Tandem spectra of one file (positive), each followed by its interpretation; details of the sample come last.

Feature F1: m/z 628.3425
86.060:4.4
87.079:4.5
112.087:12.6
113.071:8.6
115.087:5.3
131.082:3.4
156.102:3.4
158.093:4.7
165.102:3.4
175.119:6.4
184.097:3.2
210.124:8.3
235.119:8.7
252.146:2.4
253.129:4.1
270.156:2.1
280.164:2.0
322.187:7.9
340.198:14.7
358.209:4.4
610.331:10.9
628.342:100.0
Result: Precursor loses H2O to 610.331. Fragments with one fitting formula: 131.082 C5H11N2O2+, 115.087 C5H11N2O+, 113.071 C5H9N2O+, 86.060 C4H8NO+. Candidate ion formulas, none certain: C26H46N9O9+ (100% of fragment height). Retention 1.4 min.

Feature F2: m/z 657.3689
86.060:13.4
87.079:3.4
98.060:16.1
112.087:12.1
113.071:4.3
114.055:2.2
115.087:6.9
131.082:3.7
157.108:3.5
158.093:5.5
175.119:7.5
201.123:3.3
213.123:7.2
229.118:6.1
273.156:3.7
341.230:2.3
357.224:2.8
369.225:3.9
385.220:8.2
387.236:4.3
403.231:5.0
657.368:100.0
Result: Best ion formula, uncertain: C27H49N10O9+. Retention 1.4 min.
Peak assignments: 86.060: C4H8NO+; 98.060: C5H8NO+; 112.087: C5H10N3+; 113.071: C5H9N2O+; 114.055: C5H8NO2+; 115.087: C5H11N2O+; 131.082: C5H11N2O2+; 157.108: C6H13N4O+; 158.093: C6H12N3O2+; 175.119: C6H15N4O2+; 201.123: C9H17N2O3+; 213.123: C10H17N2O3+; 229.118: C10H17N2O4+; 657.368: C27H49N10O9+ precursor

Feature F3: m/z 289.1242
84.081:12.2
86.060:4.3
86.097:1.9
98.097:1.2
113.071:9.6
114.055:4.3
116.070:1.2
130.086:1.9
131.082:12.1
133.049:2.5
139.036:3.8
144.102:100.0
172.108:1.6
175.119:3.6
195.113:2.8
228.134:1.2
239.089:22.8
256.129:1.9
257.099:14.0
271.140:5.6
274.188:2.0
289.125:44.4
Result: Fragments with one fitting formula: 84.081 C5H10N+. Candidate ion formulas, none certain: C8H21N2O9+ (77% of fragment height). Retention 1.4 min.

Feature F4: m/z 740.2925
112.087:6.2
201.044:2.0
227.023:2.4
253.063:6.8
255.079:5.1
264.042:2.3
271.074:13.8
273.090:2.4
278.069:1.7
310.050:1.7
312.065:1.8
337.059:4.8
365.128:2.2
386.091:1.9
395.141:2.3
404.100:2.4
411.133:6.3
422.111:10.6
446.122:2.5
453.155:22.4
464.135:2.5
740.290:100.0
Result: Unassigned. Retention 1.5 min.

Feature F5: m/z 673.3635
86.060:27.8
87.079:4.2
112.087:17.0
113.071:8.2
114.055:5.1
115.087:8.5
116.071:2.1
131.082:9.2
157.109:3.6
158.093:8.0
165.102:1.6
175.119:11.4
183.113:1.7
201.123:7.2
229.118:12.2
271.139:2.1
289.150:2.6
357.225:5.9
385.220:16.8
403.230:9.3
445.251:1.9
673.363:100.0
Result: Likely formula C27H48N10O10 ([M+H]+, ion C27H49N10O10+). Retention 1.5 min.
Candidates for C27H48N10O10 [M+H]+, with the chance of each: 0.23 Salinichelin C, CCC(=O)NC(CCCN(O)C(C)=O)C(=O)NC(CCCN=C(N)N)C(=O)N(O)CCCC1NC(=O)C(CCCN(O)C=O)NC1=O; 0.04 CCCC(=O)NC(CCCN(O)C=O)C(=O)NC(CCCNC(=N)N)C(=O)N(O)CCCC1NC(=O)C(CCCN(O)C=O)NC1=O (in silico); 0.73 something else
Peak assignments: 86.060: C4H8NO+; 112.087: C5H10N3+; 113.071: C5H9N2O+; 114.055: C5H8NO2+; 115.087: C5H11N2O+; 116.071: C5H10NO2+; 131.082: C5H11N2O2+; 157.109: C6H13N4O+; 158.093: C6H12N3O2+; 165.102: C9H13N2O+; 175.119: C6H15N4O2+; 183.113: C9H15N2O2+; 201.123: C9H17N2O3+; 289.150: C11H21N4O5+; 673.363: C27H49N10O10+ precursor

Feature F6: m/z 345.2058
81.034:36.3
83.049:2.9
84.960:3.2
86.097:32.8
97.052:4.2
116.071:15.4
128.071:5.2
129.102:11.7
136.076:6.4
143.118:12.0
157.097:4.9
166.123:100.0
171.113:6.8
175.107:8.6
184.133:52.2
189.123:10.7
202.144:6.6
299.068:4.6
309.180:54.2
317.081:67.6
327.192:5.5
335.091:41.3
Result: Fragments with one fitting formula: 116.071 C5H10NO2+, 86.097 C5H12N+, 81.034 C5H5O+. Possible markers: 86.097 (leucine or isoleucine immonium). Retention 1.5 min.

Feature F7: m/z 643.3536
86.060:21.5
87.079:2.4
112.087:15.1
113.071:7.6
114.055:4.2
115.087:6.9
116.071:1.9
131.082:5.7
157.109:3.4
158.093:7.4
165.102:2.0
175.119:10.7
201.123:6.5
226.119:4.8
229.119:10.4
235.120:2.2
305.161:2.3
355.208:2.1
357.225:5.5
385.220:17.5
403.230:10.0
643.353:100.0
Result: Fragments with one fitting formula: 131.082 C5H11N2O2+, 116.071 C5H10NO2+, 115.087 C5H11N2O+, 114.055 C5H8NO2+, 113.071 C5H9N2O+, 86.060 C4H8NO+. Retention 1.5 min.

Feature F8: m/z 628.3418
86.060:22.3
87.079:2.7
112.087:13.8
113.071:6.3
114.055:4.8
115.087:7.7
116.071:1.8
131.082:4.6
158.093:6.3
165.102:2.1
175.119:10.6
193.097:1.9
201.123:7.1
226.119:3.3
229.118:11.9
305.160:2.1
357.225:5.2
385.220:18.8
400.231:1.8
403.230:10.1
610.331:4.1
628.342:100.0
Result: Precursor loses H2O to 610.331. Candidate ion formulas, none certain: C32H44F2N7O4+ (100% of fragment height); C26H46N9O9+ (100% of fragment height). The first would be C32H43F2N7O4 as [M+H]+. If C32H44F2N7O4+: peaks explained: 610.331 C32H42F2N7O3+, 201.123 C9H17N2O3+, 193.097 C10H13N2O2+, 175.119 C6H15N4O2+, 165.102 C9H13N2O+, 158.093 C6H12N3O2+, 131.082 C5H11N2O2+, 116.071 C5H10NO2+, 115.087 C5H11N2O+, 114.055 C5H8NO2+, 113.071 C5H9N2O+, 112.087 C5H10N3+, 86.060 C4H8NO+. Retention 1.6 min.

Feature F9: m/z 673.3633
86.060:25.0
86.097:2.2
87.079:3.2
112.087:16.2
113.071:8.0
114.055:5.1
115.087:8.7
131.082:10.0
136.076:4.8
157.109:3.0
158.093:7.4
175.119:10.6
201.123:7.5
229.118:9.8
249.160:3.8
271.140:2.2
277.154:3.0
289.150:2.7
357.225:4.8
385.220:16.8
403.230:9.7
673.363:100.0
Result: Likely formula C27H48N10O10 ([M+H]+, ion C27H49N10O10+). Retention 1.6 min.
Candidates for C27H48N10O10 [M+H]+, with the chance of each: 0.23 Salinichelin C, CCC(=O)NC(CCCN(O)C(C)=O)C(=O)NC(CCCN=C(N)N)C(=O)N(O)CCCC1NC(=O)C(CCCN(O)C=O)NC1=O; 0.04 CCCC(=O)NC(CCCN(O)C=O)C(=O)NC(CCCNC(=N)N)C(=O)N(O)CCCC1NC(=O)C(CCCN(O)C=O)NC1=O (in silico); 0.73 something else
Peak assignments: 86.060: C4H8NO+; 86.097: C5H12N+; 112.087: C5H10N3+; 113.071: C5H9N2O+; 114.055: C5H8NO2+; 115.087: C5H11N2O+; 131.082: C5H11N2O2+; 136.076: C8H10NO+; 157.109: C6H13N4O+; 158.093: C6H12N3O2+; 175.119: C6H15N4O2+; 201.123: C9H17N2O3+; 249.160: C14H21N2O2+; 277.154: C15H21N2O3+; 289.150: C11H21N4O5+; 673.363: C27H49N10O10+ precursor

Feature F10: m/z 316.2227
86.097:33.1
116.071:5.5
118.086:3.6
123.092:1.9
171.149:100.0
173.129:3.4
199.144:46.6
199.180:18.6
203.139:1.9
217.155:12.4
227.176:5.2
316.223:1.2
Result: Likely CC(C)C(N)C(=O)NC(C(=O)NC(C(=O)O)C(C)C)C(C)C or a close isomer (C15H29N3O4, [M+H]+). Retention 1.6 min.
Candidates for C15H29N3O4 [M+H]+, with the chance of each: 0.70 CC(C)C(N)C(=O)NC(C(=O)NC(C(=O)O)C(C)C)C(C)C; 0.30 something else
Peak assignments: 86.097: C5H12N+; 116.071: C5H10NO2+; 171.149: C9H19N2O+; 199.144: C10H19N2O2+; 199.180: C11H23N2O+; 217.155: C10H21N2O3+; 227.176: C12H23N2O2+; 316.223: C15H30N3O4+ precursor

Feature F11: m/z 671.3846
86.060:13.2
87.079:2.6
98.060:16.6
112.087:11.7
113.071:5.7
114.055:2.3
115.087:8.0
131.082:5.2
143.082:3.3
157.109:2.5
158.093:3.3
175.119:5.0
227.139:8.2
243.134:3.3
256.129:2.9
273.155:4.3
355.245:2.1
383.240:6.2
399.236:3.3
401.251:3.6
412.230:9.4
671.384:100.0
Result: Fragments with one fitting formula: 143.082 C6H11N2O2+, 131.082 C5H11N2O2+, 115.087 C5H11N2O+, 114.055 C5H8NO2+, 113.071 C5H9N2O+, 86.060 C4H8NO+. Candidate ion formulas, none certain: C32H55N4O11+ (100% of fragment height). Retention 1.6 min.

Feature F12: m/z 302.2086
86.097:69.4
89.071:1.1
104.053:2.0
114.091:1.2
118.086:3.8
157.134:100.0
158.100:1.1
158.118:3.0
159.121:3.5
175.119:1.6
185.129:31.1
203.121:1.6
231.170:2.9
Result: [M+H]+ of C14H27N3O4; a weak lead is Ala-Ile-Val, CCC(C)C(NC(=O)C(C)N)C(=O)NC(C(=O)O)C(C)C or something close to it. Retention 1.7 min.
Candidates for C14H27N3O4 [M+H]+, with the chance of each: 0.59 Ala-Ile-Val, CCC(C)C(NC(=O)C(C)N)C(=O)NC(C(=O)O)C(C)C; 0.06 Ala-Leu-Val, CC(C)CC(NC(=O)C(C)N)C(=O)NC(C(=O)O)C(C)C; 0.35 something else
Peak assignments: 86.097: C5H12N+; 157.134: C8H17N2O+; 185.129: C9H17N2O2+

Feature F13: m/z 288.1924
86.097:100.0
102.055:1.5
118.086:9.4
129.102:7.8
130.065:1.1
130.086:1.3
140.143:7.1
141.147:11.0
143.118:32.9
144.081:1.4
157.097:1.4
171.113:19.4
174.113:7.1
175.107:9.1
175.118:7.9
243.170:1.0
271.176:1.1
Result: [M+H]+ of C13H25N3O4; a weak lead is Ile-Gly-Val, CCC(C)C(N)C(=O)NCC(=O)NC(C(=O)O)C(C)C or something close to it. Retention 1.8 min.
Candidates for C13H25N3O4 [M+H]+, with the chance of each: 0.54 Ile-Gly-Val, CCC(C)C(N)C(=O)NCC(=O)NC(C(=O)O)C(C)C; 0.06 Leu-Gly-Val, CC(C)CC(N)C(=O)NCC(=O)NC(C(=O)O)C(C)C; 0.40 something else
Peak assignments: 86.097: C5H12N+; 118.086: C5H12NO2+; 129.102: C6H13N2O+; 140.143: C9H18N+; 143.118: C7H15N2O+; 171.113: C8H15N2O2+; 174.113: C8H16NO3+; 175.107: C7H15N2O3+

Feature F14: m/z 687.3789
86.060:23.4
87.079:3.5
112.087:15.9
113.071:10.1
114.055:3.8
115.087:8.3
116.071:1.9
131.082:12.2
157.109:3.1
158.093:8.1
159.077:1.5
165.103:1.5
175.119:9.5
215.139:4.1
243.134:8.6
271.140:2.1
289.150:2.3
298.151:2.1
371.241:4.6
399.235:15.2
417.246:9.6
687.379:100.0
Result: Fragments with one fitting formula: 159.077 C6H11N2O3+, 131.082 C5H11N2O2+, 116.071 C5H10NO2+, 115.087 C5H11N2O+, 114.055 C5H8NO2+, 113.071 C5H9N2O+, 86.060 C4H8NO+. Retention 1.8 min.

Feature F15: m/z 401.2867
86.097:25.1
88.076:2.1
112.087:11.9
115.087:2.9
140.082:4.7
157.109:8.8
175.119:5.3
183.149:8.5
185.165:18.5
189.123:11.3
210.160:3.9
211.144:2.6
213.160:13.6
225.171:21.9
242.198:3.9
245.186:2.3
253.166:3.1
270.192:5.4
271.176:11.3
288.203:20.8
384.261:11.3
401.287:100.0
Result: Likely formula C18H36N6O4 ([M+H]+, ion C18H37N6O4+). Class: Polypeptides. A better scan would help confirm this. Retention 1.8 min.
Peak assignments: 86.097: C5H12N+; 88.076: C4H10NO+; 112.087: C5H10N3+; 115.087: C5H11N2O+; 140.082: C6H10N3O+; 157.109: C6H13N4O+; 175.119: C6H15N4O2+; 183.149: C10H19N2O+; 185.165: C10H21N2O+; 189.123: C8H17N2O3+; 210.160: C11H20N3O+; 211.144: C11H19N2O2+; 213.160: C11H21N2O2+; 225.171: C11H21N4O+; 242.198: C11H24N5O+; 245.186: C12H25N2O3+; 253.166: C12H21N4O2+; 270.192: C12H24N5O2+; 271.176: C12H23N4O3+; 288.203: C12H26N5O3+; 384.261: C18H34N5O4+; 401.287: C18H37N6O4+ precursor

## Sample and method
Source: Amycolatopsis
MS platform: Q-Exactive
Preparation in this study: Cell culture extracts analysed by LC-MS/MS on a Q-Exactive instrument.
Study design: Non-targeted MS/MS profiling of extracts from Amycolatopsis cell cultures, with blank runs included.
Method: Q-Exactive LC-MS/MS
Material: cell culture extract
Data set: Amycolatopsis Extracts
Keywords: Amycolatopsis, LC-MS/MS, extracts
